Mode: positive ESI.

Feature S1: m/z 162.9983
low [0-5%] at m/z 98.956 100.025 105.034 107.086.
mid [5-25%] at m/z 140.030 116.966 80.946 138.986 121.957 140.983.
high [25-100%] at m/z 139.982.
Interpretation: Reads as inorganic or metal-containing ion. Retention 5.9 min.

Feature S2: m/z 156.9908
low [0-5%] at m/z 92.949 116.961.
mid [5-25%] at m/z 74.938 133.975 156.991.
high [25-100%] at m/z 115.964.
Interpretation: Reads as inorganic or metal-containing ion. Retention 5.9 min.

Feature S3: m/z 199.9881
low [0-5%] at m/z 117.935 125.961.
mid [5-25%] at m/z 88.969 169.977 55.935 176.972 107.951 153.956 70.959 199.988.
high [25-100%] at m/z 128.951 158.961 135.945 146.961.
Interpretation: Reads as inorganic or metal-containing ion. Retention 5.9 min.

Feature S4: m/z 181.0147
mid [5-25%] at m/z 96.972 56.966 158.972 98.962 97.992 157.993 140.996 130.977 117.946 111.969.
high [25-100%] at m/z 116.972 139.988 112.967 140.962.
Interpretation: Reads as inorganic or metal-containing ion. Retention 5.9 min.

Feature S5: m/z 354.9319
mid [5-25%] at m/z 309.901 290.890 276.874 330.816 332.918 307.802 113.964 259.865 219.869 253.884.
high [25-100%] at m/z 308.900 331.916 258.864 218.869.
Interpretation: Reads as inorganic or metal-containing ion. Retention 5.9 min.

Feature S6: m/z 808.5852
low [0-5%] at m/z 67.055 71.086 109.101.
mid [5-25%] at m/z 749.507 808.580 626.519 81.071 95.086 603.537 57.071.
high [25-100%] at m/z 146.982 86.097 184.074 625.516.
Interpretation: Ion C44H84NNaO8P+, likely [M+Na]+ of C44H84NO8P; structure open. Class: Glycerophospholipids. Retention 5.9 min.
Peaks: 808.580 precursor | 146.982 C2H5NaO4P+ | 95.086 C7H11+ | 86.097 C5H12N+ | 81.071 C6H9+ | 57.071 C4H9+

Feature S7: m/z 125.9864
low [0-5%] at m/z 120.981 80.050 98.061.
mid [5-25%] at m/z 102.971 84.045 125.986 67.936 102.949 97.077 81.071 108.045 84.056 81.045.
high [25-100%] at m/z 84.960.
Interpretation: Likely calcium adduct ion: CaC3H4NO2+. Retention 5.9 min.

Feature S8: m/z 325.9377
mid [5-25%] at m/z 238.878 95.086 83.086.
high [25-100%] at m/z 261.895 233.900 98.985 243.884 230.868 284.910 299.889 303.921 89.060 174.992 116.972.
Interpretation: Reads as inorganic or metal-containing ion. Retention 5.9 min.

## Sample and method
Instrument: Q Exactive
Method: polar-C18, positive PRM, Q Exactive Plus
Run type: blank
Data set: Massive UTEP BB Pos PRM 04192019
